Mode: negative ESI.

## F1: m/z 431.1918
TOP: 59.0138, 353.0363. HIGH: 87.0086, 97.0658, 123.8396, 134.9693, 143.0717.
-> Ion formula C20H31O10-; adduct and structure open. A better scan would help confirm this. The spectrum may be mixed. Retention time: 68 s. Energy setting: 30.
Assigned peaks: 59.0138 C2H3O2-; 87.0086 C3H3O3-; 97.0658 C6H9O-; 143.0717 C7H11O3-

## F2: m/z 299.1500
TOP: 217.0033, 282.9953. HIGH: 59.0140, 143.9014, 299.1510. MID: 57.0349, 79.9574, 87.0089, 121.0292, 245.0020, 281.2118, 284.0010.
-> Ion formula C15H23O6-; adduct and structure open. This ion alone may not settle the call. The spectrum may be mixed. Retention time: 68 s. Energy setting: 30.

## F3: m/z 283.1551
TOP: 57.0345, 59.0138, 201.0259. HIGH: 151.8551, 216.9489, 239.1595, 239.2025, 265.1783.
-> Tentative composition C15H23O5-. A better scan would help confirm this. The spectrum may be mixed. Retention time: 68 s. Energy setting: 30.

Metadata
Sample origin: Caenorhabditis elegans
Instrument: Thermo Orbitrap ID-X Tribrid
Material: whole worms (day 1 adults)
Medium: NGM plates with OP50, 51 mM NaCl
Time: day 1 adult
Method: negative mode lipidomics, C18
Genotype: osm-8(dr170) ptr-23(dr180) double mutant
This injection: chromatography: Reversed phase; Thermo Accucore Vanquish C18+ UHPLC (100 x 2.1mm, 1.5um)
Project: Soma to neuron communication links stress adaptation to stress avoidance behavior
